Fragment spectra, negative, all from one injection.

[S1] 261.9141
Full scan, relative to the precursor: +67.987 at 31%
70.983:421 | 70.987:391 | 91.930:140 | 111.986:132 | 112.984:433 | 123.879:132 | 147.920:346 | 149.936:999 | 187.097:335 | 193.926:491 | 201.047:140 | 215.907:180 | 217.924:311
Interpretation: Reads as inorganic or metal-containing ion. RT 1265 s. CE 21.5.

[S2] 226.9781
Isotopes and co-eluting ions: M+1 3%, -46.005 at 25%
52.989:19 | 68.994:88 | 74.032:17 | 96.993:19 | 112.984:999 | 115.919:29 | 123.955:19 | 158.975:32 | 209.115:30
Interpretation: Reads as inorganic or metal-containing ion. This scan alone may not settle the call. RT 1266 s. CE 21.5.

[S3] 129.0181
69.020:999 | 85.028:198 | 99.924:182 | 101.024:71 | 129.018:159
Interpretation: Reads as inorganic or metal-containing ion. This scan alone may not settle the call. The spectrum may be mixed. RT 1266 s. CE 21.5.

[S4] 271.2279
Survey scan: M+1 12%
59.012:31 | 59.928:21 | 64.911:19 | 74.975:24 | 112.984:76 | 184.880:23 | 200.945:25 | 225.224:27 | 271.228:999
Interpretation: Ion formula probably C16H31O3-. RT 1266 s. CE 21.5.

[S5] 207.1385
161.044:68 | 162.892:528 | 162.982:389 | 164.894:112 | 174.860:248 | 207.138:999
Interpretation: Reads as inorganic or metal-containing ion. The spectrum may be mixed. RT 1267 s. CE 21.5.

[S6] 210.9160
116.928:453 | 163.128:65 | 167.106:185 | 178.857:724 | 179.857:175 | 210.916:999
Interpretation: Reads as inorganic or metal-containing ion. RT 1267 s. CE 21.5.

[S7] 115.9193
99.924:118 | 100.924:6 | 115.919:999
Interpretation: Reads as inorganic or metal-containing ion. This scan alone may not settle the call. RT 1267 s. CE 21.5.

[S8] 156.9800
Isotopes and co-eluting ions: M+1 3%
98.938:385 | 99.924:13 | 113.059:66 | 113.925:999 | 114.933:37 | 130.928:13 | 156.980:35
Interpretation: Reads as inorganic or metal-containing ion. RT 1267 s. CE 21.5.

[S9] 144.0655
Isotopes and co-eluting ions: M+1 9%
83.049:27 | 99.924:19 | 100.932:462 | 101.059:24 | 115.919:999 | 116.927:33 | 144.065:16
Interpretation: Reads as inorganic or metal-containing ion. RT 1268 s. CE 21.5.

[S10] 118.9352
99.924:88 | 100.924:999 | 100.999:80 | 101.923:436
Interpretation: Reads as inorganic or metal-containing ion. This scan alone may not settle the call. The spectrum may be mixed. RT 1268 s. CE 21.5.

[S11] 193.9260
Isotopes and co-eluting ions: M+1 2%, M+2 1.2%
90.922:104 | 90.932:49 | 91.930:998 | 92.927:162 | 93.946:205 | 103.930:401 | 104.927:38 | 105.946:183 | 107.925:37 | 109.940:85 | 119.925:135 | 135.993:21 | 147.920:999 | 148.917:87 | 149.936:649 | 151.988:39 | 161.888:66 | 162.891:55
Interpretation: Reads as inorganic or metal-containing ion. RT 1269 s. CE 21.5.

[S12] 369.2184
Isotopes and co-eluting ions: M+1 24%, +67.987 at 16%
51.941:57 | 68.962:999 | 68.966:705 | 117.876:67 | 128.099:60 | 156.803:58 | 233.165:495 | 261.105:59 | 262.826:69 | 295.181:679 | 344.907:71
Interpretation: Ion formula probably C22H29N2O3-. This scan alone may not settle the call. Some main peaks are unassigned, so the spectrum may be mixed. RT 1269 s. CE 21.5.

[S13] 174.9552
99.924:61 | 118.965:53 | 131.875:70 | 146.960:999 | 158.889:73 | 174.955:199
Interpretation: Reads as inorganic or metal-containing ion. RT 1269 s. CE 21.5.

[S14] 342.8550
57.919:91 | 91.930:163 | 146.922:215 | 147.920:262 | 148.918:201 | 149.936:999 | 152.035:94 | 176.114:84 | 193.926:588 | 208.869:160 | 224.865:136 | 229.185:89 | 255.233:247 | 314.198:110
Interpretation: Reads as inorganic or metal-containing ion. RT 1269 s. CE 21.5.

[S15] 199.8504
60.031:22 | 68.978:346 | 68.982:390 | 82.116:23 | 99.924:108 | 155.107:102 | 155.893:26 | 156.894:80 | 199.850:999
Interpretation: Reads as inorganic or metal-containing ion. RT 1270 s. CE 21.5.

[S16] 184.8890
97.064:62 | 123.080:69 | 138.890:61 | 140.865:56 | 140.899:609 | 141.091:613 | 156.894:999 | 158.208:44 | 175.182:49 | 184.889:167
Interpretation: Mass differences fit CO to 156.894, CO2 to 140.899. The spectrum may be mixed. RT 1270 s. CE 21.5.

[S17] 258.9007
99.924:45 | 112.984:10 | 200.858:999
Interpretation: Reads as inorganic or metal-containing ion. This scan alone may not settle the call. RT 1270 s. CE 21.5.

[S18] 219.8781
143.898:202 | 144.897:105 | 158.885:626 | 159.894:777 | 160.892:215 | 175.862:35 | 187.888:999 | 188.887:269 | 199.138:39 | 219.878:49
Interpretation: Reads as inorganic or metal-containing ion. RT 1271 s. CE 21.5.

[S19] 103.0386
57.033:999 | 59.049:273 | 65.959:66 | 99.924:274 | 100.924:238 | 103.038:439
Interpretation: Mass differences fit CH2O2 to 57.033. The spectrum may be mixed. RT 1271 s. CE 21.5.

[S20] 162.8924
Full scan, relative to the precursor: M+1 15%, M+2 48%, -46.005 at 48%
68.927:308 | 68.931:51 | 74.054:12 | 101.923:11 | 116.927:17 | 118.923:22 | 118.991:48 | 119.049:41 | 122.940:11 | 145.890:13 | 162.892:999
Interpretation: Reads as inorganic or metal-containing ion. RT 1271 s. CE 21.5.

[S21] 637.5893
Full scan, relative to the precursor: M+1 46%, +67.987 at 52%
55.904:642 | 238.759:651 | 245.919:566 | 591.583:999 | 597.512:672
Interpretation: Ion formula probably C39H77N2O4-. Some main peaks are unassigned, so the spectrum may be mixed. RT 1271 s. CE 21.5.

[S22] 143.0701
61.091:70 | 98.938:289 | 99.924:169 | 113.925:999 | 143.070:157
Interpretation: Reads as inorganic or metal-containing ion. The spectrum may be mixed. RT 1271 s. CE 21.5.

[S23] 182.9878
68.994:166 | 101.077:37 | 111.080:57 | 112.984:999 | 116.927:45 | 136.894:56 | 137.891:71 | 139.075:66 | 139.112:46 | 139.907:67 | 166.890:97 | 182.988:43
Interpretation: Reads as inorganic or metal-containing ion. The spectrum may be mixed. RT 1271 s. CE 21.5.

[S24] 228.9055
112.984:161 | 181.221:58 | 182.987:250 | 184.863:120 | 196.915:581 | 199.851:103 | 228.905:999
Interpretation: Reads as inorganic or metal-containing ion. RT 1271 s. CE 21.5.

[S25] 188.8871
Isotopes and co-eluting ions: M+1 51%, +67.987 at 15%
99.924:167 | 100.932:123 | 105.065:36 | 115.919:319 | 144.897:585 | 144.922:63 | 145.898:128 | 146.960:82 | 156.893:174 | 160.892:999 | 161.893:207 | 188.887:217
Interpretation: Reads as inorganic or metal-containing ion. RT 1271 s. CE 21.5.

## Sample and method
Organism or sample type: Solanum lycopersicum
MS platform: Thermo Q Exactive Plus Orbitrap
Preparation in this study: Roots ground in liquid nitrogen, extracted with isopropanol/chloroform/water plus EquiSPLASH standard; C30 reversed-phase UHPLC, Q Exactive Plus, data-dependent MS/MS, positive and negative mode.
This injection: strain: Moneymaker; treatment: control (no waterlogging); extract: isopropanol/chloroform/methanol lipid extraction; method: C30 reversed phase, negative mode; material: roots
Data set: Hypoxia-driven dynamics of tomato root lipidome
